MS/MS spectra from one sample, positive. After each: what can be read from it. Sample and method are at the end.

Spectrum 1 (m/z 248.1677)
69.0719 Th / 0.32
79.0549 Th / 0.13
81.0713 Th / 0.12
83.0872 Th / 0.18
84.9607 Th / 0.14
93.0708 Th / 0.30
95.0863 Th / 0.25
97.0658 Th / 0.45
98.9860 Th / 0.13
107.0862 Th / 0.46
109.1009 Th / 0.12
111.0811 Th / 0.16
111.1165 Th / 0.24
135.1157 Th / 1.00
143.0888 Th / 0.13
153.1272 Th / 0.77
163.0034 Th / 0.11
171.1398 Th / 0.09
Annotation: Composition C12H26NO2S+; not identified further. A better scan would help confirm this. Confidence 0.96. RT = 258 s.
Peaks:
  79.0549 C6H7+
  93.0708 C7H9+
  95.0863 C7H11+
  97.0658 C6H9O+
  107.0862 C8H11+
  109.1009 C8H13+
  111.0811 C7H11O+
  111.1165 C8H15+
  135.1157 C10H15+
  143.0888 C8H15S+
  153.1272 C10H17O+ (C2H9NOS lost)

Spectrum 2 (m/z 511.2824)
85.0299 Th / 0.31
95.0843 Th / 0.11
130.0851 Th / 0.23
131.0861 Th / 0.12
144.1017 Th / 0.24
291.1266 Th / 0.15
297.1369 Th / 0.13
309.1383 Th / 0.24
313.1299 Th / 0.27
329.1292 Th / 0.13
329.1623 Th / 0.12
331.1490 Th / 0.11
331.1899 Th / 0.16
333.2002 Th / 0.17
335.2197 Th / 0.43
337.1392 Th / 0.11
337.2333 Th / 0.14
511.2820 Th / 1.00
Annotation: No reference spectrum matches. No formula scored well. Low-mass fragments fit 131.0861 C10H11+. RT = 259 s

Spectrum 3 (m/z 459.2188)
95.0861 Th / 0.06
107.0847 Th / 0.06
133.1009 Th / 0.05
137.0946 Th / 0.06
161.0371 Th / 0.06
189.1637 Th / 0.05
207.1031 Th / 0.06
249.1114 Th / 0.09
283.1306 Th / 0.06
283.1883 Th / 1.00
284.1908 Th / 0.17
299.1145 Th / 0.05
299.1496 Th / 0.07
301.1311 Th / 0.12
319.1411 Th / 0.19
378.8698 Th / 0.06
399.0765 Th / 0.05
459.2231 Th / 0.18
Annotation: C20H36NaO10+; most likely C20H36O10 as [M+Na]+. No structure assigned. A better scan would help confirm this. Confidence 0.77. RT = 266 s.
Peaks:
  95.0861 C7H11+
  107.0847 C8H11+
  133.1009 C10H13+
  137.0946 C7H14NaO+
  189.1637 C14H21+
  207.1031 C12H15O3+
  283.1883 C14H28NaO4+
  299.1496 C15H23O6+
  319.1411 C14H23O8+
  459.2231 C20H36NaO10+ precursor

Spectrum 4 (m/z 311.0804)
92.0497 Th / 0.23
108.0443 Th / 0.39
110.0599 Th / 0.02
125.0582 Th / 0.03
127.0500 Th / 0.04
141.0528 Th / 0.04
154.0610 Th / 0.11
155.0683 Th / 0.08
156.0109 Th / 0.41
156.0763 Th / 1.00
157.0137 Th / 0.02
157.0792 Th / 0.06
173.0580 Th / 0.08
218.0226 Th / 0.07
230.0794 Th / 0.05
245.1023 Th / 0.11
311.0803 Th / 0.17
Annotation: Likely Sulfadimethoxine, COc1cc(NS(=O)(=O)c2ccc(N)cc2)nc(OC)n1 (C12H14N4O4S, [M+H]+). Class: Benzene and substituted derivatives. Confidence 0.79. RT = 227 s.
Ranked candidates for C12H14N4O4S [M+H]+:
  Sulfadimethoxine, COc1cc(NS(=O)(=O)c2ccc(N)cc2)nc(OC)n1: 79%
  sulphamoprine, COc1cc(OC)nc(NS(=O)(=O)c2ccc(N)cc2)n1: 9%
  Sulfadoxine, COc1ncnc(NS(=O)(=O)c2ccc(N)cc2)c1OC: 5%
  none of these: 7%
Peaks:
  92.0497 C6H6N+ (*c1ccc(N)cc1)
  108.0443 C6H6NO+
  127.0500 C5H7N2O2+
  154.0610 C6H8N3O2+ (*Nc1cc(OC)nc(OC)n1)
  156.0109 C6H6NO2S+ (*S(=O)(=O)c1ccc(N)cc1)
  156.0763 C6H10N3O2+ (*Nc1cc(OC)nc(OC)n1)
  218.0226 C6H8N3O4S+ (*S(=O)(=O)Nc1cc(OC)nc(OC)n1)
  245.1023 C12H13N4O2+ (H2O2S lost)
  311.0803 C12H15N4O4S+ precursor

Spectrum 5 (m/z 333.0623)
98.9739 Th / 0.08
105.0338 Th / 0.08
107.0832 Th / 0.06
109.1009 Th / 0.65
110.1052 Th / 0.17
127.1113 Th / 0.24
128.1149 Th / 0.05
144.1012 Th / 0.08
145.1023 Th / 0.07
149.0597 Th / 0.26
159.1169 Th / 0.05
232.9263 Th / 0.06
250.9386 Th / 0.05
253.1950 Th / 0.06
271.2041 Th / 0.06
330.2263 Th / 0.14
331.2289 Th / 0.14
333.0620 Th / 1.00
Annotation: Likely Sulfadimethoxine, COc1cc(NS(=O)(=O)c2ccc(N)cc2)nc(OC)n1 (C12H14N4O4S, [M+Na]+). Class: Benzene and substituted derivatives. This ion alone may not settle the call. Confidence 0.74. RT = 227 s.
Peaks:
  98.9739 H3O4S+
  105.0338 C7H5O+
  109.1009 C8H13+
  149.0597 C9H9O2+
  333.0620 C12H14N4NaO4S+ precursor

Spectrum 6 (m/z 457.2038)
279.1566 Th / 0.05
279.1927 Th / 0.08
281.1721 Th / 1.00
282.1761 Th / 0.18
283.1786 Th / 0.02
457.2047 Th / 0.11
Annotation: C20H34NaO10+; most likely C20H34O10 as [M+Na]+. No structure assigned. This ion alone may not settle the call. Confidence 0.85. RT = 237 s.
Peaks:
  279.1566 C14H24NaO4+
  279.1927 C15H28NaO3+
  281.1721 C14H26NaO4+
  457.2047 C20H34NaO10+ precursor

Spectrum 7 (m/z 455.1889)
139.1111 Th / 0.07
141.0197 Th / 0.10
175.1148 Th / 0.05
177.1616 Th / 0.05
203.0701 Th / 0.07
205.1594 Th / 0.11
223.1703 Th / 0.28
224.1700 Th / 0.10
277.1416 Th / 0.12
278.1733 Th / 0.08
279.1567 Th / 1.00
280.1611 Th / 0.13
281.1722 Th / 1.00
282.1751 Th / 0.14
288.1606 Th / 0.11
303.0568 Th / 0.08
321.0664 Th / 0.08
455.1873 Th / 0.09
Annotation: Tentative composition C20H32NaO10+. A better scan would help confirm this. Confidence 0.82. RT = 236 s.
Peaks:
  139.1111 C9H15O+
  203.0701 C12H11O3+
  205.1594 C14H21O+
  223.1703 C14H23O2+
  279.1567 C14H24NaO4+
  281.1722 C14H26NaO4+
  455.1873 C20H32NaO10+ precursor

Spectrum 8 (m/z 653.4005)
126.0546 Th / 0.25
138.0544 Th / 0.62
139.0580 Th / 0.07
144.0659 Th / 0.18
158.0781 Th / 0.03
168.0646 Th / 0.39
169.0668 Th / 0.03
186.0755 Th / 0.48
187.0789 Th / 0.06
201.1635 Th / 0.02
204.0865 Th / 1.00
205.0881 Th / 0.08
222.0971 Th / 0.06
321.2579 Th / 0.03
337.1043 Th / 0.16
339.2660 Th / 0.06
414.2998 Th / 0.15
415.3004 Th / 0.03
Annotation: [M+H]+ of C34H56N2O10; a weak lead is CC(=O)NC1C(OC2CCC3(C)C(C2)CC(O)C2C3CCC3(C)C(C(C)CCC(=O)NCC(=O)O)CCC23)OC(CO)C(O)C1O or something close to it. Class: Steroids and steroid derivatives. Confidence 0.50. RT = 253 s.
Ranked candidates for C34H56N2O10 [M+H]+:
  CC(=O)NC1C(OC2CC3CC(O)CCC3(C)C3CCC4(C)C(C(C)CCC(=O)NCC(=O)O)CCC4C23)OC(CO)C(O)C1O: 30%
  CC(=O)NC1C(OC2CCC3(C)C(C2)CC(O)C2C3CCC3(C)C(C(C)CCC(=O)NCC(=O)O)CCC23)OC(CO)C(O)C1O: 20%
  none of these: 50%
Peaks:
  126.0546 C6H8NO2+
  138.0544 C7H8NO2+
  144.0659 C6H10NO3+
  168.0646 C8H10NO3+
  186.0755 C8H12NO4+
  204.0865 C8H14NO5+
  222.0971 C8H16NO6+
  414.2998 C26H40NO3+

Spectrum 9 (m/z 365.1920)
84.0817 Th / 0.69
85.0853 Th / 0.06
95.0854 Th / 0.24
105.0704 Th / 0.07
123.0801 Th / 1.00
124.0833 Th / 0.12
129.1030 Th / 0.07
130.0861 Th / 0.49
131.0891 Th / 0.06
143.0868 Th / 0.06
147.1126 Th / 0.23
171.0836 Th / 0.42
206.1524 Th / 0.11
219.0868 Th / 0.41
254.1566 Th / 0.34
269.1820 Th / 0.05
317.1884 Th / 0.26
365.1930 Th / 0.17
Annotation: C16H33N2O3S2+; most likely C16H32N2O3S2 as [M+H]+. No structure assigned. Class: Carboxylic acids and derivatives. Confidence 0.76. RT = 225 s.
Ranked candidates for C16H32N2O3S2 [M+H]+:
  CSCCC(CCCCC(=O)NCCCCC(N)C(=O)O)SC (in silico): 18%
  none of these: 82%
Peaks:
  84.0817 C5H10N+
  95.0854 C7H11+
  105.0704 C8H9+
  123.0801 C8H11O+
  129.1030 C6H13N2O+
  130.0861 C6H12NO2+
  143.0868 C11H11+
  147.1126 C6H15N2O2+
  171.0836 C9H15OS+
  206.1524 C13H20NO+
  219.0868 C10H19OS2+
  254.1566 C14H24NOS+
  317.1884 C15H29N2O3S+ (CH4S lost)
  365.1930 C16H33N2O3S2+ precursor

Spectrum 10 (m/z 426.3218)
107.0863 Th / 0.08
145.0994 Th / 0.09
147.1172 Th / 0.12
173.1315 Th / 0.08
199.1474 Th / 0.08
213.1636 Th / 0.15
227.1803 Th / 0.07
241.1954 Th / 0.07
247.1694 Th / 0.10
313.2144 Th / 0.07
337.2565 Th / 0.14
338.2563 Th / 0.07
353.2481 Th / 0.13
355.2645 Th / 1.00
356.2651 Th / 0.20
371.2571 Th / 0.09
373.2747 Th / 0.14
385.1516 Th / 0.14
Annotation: [M+NH4]+ of C24H40O5; probably cholic acid, CC(CCC(=O)O)C1CCC2C3C(O)CC4CC(O)CCC4(C)C3CC(O)C12C or a near isomer. Class: Steroids and steroid derivatives. Confidence 0.76. RT = 270 s.
Ranked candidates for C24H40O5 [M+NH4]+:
  cholic acid, CC(CCC(=O)O)C1CCC2C3C(O)CC4CC(O)CCC4(C)C3CC(O)C12C: 36%
  Muricholic acid, CC(CCC(=O)O)C1CCC2C3C(O)C(O)C4CC(O)CCC4(C)C3CCC12C: 12%
  1,3,12-Trihydroxycholan-24-oic acid, CC(CCC(=O)O)C1CCC2C3CCC4CC(O)CC(O)C4(C)C3CC(O)C12C: 4%
  CC(CCC(=O)O)C1CC(O)C2C3CCC4CC(O)CCC4(C)C3C(O)CC12C: 4%
  none of these: 44%
Peaks:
  107.0863 C8H11+
  147.1172 C11H15+
  173.1315 C13H17+
  199.1474 C15H19+
  213.1636 C16H21+
  227.1803 C17H23+
  313.2144 C21H29O2+
  355.2645 C24H35O2+ (H9NO3 lost)
  373.2747 C24H37O3+ (2 H2O + NH3 lost)

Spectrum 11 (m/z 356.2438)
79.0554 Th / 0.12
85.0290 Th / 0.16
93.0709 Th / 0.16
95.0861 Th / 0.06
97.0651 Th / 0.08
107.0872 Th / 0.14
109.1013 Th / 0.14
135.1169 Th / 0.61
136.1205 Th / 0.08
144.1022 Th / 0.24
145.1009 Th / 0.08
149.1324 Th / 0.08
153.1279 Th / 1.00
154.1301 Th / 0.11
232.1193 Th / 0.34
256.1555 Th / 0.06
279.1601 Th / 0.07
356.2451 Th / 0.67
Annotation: C19H34NO5+; most likely C19H33NO5 as [M+H]+. No structure assigned. Class: Fatty Acyls. Confidence 0.84. RT = 268 s.
Peaks:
  79.0554 C6H7+
  85.0290 C4H5O2+
  93.0709 C7H9+
  95.0861 C7H11+
  97.0651 C6H9O+
  109.1013 C8H13+
  135.1169 C10H15+
  144.1022 C7H14NO2+
  145.1009 C11H13+
  149.1324 C11H17+
  153.1279 C10H17O+
  232.1193 C10H18NO5+
  256.1555 C13H22NO4+
  279.1601 C16H23O4+ (C3H11NO lost)
  356.2451 C19H34NO5+ precursor

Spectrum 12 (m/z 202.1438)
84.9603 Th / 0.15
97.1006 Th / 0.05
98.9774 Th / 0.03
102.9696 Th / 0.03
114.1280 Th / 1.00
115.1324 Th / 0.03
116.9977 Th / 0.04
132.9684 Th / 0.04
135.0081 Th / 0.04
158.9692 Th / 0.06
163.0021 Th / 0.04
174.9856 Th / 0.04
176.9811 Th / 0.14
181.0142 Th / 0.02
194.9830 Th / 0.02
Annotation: Likely N-Acetylaminooctanoic acid, CCCCCCC(NC(C)=O)C(=O)O (C10H19NO3, [M+H]+). Confidence 0.73. RT = 243 s.
Ranked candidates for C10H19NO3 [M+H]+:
  N-Acetylaminooctanoic acid, CCCCCCC(NC(C)=O)C(=O)O: 73%
  none of these: 27%
Peaks:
  97.1006 C7H13+
  114.1280 C7H16N+ (C3H4O3 lost)

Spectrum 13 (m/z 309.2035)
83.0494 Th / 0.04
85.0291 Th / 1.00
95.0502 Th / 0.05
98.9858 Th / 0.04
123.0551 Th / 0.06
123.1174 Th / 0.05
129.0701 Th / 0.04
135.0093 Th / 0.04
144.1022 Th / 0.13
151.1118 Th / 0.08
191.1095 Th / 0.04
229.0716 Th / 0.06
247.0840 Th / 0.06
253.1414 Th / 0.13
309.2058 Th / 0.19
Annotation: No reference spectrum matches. No formula scored well. Precursor loses C4H8 to 253.1414. Low-mass fragments fit 123.1174 C9H15+, 85.0291 C4H5O2+. RT = 262 s

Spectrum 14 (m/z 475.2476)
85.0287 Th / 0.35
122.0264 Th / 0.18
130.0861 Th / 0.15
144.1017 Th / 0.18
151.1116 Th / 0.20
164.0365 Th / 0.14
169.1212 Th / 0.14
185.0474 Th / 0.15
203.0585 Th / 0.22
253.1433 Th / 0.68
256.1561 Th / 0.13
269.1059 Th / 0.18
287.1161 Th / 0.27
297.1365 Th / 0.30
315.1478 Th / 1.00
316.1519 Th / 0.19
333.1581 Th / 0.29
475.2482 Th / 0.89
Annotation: C22H39N2O7S+; most likely C22H38N2O7S as [M+H]+. No structure assigned. Confidence 0.77. RT = 239 s.
Ranked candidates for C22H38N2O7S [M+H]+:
  CCCCCC=CC(CC(=O)OC(CC(=O)[O-])C[N+](C)(C)C)SCC(NC(C)=O)C(=O)O (in silico): 12%
  CCCCCC=CC(CC(=O)OC(CCC(=O)[O-])[N+](C)(C)C)SCC(NC(C)=O)C(=O)O (in silico): 4%
  none of these: 84%
Peaks:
  85.0287 C4H5O2+
  122.0264 C3H8NO2S+
  130.0861 C6H12NO2+
  144.1017 C7H14NO2+
  151.1116 C10H15O+
  164.0365 C5H10NO3S+
  169.1212 C10H17O2+
  185.0474 C5H13O5S+
  253.1433 C14H21O4+
  256.1561 C13H22NO4+
  269.1059 C10H21O6S+
  287.1161 C10H23O7S+
  297.1365 C12H25O6S+
  315.1478 C12H27O7S+
  475.2482 C22H39N2O7S+ precursor

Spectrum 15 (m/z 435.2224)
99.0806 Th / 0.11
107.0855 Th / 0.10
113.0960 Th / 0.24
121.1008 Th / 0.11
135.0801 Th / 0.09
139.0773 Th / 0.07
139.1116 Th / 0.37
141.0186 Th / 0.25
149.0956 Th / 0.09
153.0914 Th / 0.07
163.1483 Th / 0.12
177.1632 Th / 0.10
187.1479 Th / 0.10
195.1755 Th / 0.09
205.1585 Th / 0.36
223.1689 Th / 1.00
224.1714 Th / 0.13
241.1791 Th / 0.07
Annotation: C20H35O10+; most likely C20H34O10 as [M+H]+. No structure assigned. Confidence 0.89. RT = 237 s.
Peaks:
  99.0806 C6H11O+
  107.0855 C8H11+
  113.0960 C7H13O+
  121.1008 C9H13+
  135.0801 C9H11O+
  139.1116 C9H15O+
  141.0186 C6H5O4+
  149.0956 C10H13O+
  153.0914 C9H13O2+
  163.1483 C12H19+
  177.1632 C13H21+
  187.1479 C14H19+
  195.1755 C13H23O+
  205.1585 C14H21O+
  223.1689 C14H23O2+
  241.1791 C14H25O3+

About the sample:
Source: Homo sapiens
Acquired on: impact
This injection: method: C18 RP-UHPLC, positive mode, Bruker Maxis Impact; clinical group: type 1 diabetes; material: Urine
Project: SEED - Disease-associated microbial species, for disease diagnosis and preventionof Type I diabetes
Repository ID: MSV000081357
